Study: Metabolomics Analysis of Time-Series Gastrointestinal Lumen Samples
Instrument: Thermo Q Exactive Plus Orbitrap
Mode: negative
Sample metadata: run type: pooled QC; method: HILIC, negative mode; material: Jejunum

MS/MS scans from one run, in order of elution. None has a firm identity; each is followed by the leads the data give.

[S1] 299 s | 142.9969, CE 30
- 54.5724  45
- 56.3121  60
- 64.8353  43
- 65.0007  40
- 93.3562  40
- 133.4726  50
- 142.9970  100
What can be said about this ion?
Ion formula probably C5H3O5-. This scan alone may not settle the call. Some main peaks are unassigned, so the spectrum may be mixed.

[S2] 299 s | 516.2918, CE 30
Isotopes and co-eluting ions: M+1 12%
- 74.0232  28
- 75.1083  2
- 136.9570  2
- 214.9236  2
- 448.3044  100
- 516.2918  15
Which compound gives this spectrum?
[M-H+HCOONa]- of C26H43NO5; probably Glycoursodeoxycholic acid, CC(CCC(=O)NCC(=O)O)C1CCC2C3C(O)CC4CC(O)CCC4(C)C3CCC12C or a near isomer. This ion alone may not settle the call. (p = 0.75).
Peak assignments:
m/z 74.0232 C2H4NO2-
m/z 448.3044 C26H42NO5- (CHNaO2 lost)
m/z 516.2918 C27H43NNaO7- precursor

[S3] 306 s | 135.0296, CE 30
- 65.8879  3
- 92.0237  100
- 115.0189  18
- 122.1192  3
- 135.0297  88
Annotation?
Ion formula probably C5H3N4O-. (p = 0.51) The spectrum may be mixed.
Peak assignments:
m/z 92.0237 C4H2N3- (HNCO lost)
m/z 135.0297 C5H3N4O- precursor

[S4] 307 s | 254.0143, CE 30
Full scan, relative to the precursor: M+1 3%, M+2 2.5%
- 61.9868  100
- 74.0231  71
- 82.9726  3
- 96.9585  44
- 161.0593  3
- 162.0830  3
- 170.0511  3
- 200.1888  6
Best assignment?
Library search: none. Tentative formulas, best first: C7H12NO5S2- 0.44. Fragments with one fitting formula: 74.0231 C2H4NO2-. Possible markers: 74.0231 (glycinate).

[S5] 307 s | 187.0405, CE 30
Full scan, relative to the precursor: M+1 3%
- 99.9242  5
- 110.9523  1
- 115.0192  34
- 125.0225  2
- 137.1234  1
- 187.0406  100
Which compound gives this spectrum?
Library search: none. Tentative formulas, best first: C11H7O3- 0.44.

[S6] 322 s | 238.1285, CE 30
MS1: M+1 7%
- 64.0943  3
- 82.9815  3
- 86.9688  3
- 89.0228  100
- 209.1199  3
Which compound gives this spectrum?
Ion formula probably C9H20NO6-. (p = 0.88).
Peak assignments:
m/z 89.0228 C3H5O3- (C6H15NO3 lost)

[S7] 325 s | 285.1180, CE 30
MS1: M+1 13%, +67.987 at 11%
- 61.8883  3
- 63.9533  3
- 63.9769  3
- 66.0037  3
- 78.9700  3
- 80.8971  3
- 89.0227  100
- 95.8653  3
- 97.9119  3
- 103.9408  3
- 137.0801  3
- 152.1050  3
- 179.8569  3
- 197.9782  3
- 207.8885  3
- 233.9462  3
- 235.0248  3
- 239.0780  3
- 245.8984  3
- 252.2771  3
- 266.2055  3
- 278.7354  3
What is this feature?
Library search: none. Tentative formulas, best first: C10H21O9- 0.11. Fragments with one fitting formula: 89.0227 C3H5O3-. Possible markers: 89.0227 (lactate).

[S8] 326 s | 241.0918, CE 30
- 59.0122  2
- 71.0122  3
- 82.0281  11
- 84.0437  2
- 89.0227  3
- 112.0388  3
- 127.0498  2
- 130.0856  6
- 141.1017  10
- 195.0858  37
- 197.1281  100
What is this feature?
Ion formula C8H17O8-; adduct and structure open. The spectrum may be mixed.

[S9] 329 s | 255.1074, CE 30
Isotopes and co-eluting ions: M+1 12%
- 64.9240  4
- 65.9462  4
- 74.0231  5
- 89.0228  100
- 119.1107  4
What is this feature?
C9H19O8-; most likely C7H16O6 as [M+CH3COO]-. No structure assigned. This ion alone may not settle the call. (p = 0.86).
Peak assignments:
m/z 89.0228 C3H5O3- (C6H14O5 lost)

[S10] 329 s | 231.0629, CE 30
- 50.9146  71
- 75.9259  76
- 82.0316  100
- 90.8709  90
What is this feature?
Ion formula C7H16ClO6-; adduct and structure open. This ion alone may not settle the call. Some main peaks are unassigned, so the spectrum may be mixed.

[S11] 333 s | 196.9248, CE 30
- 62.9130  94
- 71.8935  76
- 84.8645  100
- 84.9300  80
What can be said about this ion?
Likely inorganic or metal-containing ion. (p = 0.65)

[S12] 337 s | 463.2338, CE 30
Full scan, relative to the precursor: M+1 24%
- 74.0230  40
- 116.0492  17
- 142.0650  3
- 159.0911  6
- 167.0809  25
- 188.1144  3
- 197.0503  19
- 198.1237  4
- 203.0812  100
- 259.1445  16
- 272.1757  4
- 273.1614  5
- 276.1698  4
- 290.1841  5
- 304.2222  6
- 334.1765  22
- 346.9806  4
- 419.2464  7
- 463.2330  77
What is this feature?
Tentatively CC(C)CC(NC(=O)C(N)Cc1ccccc1)C(=O)NC(Cc1c[nH]c2ccccc12)C(=O)O or a related isomer (C26H32N4O4, [M-H]-). (p = 0.52).
Structure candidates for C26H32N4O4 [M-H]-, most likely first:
CC(C)CC(NC(=O)C(N)Cc1ccccc1)C(=O)NC(Cc1c[nH]c2ccccc12)C(=O)O 0.06
CCC(C)C(NC(=O)C(N)Cc1ccccc1)C(=O)NC(Cc1c[nH]c2ccccc12)C(=O)O 0.06
not listed 0.88
Peak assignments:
m/z 74.0230 C2H4NO2-
m/z 116.0492 C8H6N-
m/z 159.0911 C10H11N2-
m/z 167.0809 C8H11N2O2-
m/z 198.1237 C9H16N3O2-
m/z 203.0812 C11H11N2O2-
m/z 273.1614 C21H21- (C5H10N4O4 lost)
m/z 276.1698 C15H22N3O2- (C11H9NO2 lost)
m/z 290.1841 C16H24N3O2- (C10H7NO2 lost)
m/z 463.2330 C26H31N4O4- precursor

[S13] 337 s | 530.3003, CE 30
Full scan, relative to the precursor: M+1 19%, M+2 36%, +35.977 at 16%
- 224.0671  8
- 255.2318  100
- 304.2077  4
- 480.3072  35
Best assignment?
Probably LPC 16:0, C24H50NO7P, as [M+Cl]-. (p = 0.78).
Peak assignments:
m/z 255.2318 C16H31O2-

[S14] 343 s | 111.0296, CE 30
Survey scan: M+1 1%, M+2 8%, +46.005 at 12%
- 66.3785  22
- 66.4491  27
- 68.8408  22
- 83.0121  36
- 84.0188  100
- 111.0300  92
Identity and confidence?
Ion formula probably C3H3N4O-. May be an in-source fragment. (p = 0.83)

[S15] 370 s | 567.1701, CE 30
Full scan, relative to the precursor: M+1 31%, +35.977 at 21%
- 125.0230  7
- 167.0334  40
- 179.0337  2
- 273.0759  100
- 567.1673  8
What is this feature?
Tentatively O=C(CCc1ccc(O)cc1)c1c(O)cc(O)cc1OC1OC(CO)C(O)C(O)C1OC1OCC(O)C(O)C1O or a related isomer (C26H32O14, [M-H]-). Likely class: Flavonoids. (p = 0.52).
Peak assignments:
m/z 125.0230 C6H5O3-
m/z 167.0334 C8H7O4-
m/z 273.0759 C15H13O5-
m/z 567.1673 C26H31O14- precursor

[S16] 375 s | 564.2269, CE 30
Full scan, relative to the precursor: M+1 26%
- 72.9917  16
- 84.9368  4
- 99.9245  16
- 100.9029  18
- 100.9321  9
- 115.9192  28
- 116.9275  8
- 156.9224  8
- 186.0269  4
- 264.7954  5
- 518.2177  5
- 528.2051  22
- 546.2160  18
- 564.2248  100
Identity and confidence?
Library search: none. No confident formula. Mass differences fit H2O to 546.2160, 2 H2O to 528.2051, CH2O2 to 518.2177. Fragments with one fitting formula: 72.9917 C2HO3-.

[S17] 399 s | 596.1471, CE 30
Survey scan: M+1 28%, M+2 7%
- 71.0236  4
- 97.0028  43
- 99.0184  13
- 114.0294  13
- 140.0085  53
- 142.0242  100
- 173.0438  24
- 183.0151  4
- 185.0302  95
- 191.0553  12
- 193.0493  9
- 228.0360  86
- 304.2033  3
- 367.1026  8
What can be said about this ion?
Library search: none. Tentative formulas, best first: C21H31N3O15P- 0.08.

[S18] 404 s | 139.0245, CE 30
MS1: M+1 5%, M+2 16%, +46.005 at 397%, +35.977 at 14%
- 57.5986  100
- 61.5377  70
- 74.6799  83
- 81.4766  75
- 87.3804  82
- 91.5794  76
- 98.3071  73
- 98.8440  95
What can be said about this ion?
Ion formula probably C4H3N4O2-. This ion alone may not settle the call. Some main peaks are unassigned, so the spectrum may be mixed.

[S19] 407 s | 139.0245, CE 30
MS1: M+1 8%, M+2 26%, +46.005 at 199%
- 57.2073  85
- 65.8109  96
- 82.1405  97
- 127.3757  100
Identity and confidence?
Ion formula probably C4H3N4O2-. This ion alone may not settle the call.

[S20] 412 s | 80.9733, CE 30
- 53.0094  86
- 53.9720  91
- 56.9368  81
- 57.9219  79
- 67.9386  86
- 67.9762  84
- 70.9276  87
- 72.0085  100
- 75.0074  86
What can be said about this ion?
Likely inorganic or metal-containing ion. (p = 0.65)

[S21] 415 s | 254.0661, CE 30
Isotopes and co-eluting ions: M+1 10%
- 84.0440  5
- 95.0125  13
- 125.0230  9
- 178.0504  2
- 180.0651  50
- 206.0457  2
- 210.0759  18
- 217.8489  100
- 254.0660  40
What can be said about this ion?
C11H12NO6-; most likely C11H13NO6 as [M-H]-. No structure assigned.

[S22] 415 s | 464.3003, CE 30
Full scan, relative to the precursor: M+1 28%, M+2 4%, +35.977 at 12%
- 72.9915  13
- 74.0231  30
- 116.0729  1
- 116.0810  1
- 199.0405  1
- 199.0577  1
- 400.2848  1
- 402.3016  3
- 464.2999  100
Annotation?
Tentatively glycocholic acid, CC(CCC(=O)NCC(=O)O)C1CCC2C3C(O)CC4CC(O)CCC4(C)C3CC(O)C12C (C26H43NO6, [M-H]-). Likely class: Steroids and steroid derivatives. (p = 0.60).
Structure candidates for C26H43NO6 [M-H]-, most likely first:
glycocholic acid, CC(CCC(=O)NCC(=O)O)C1CCC2C3C(O)CC4CC(O)CCC4(C)C3CC(O)C12C 0.60
glycohyocholic acid, CC(CCC(=O)NCC(=O)O)C1CCC2C3C(O)C(O)C4CC(O)CCC4(C)C3CCC12C 0.04
not listed 0.36
Peak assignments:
m/z 72.9915 C2HO3-
m/z 74.0231 C2H4NO2-
m/z 464.2999 C26H42NO6- precursor
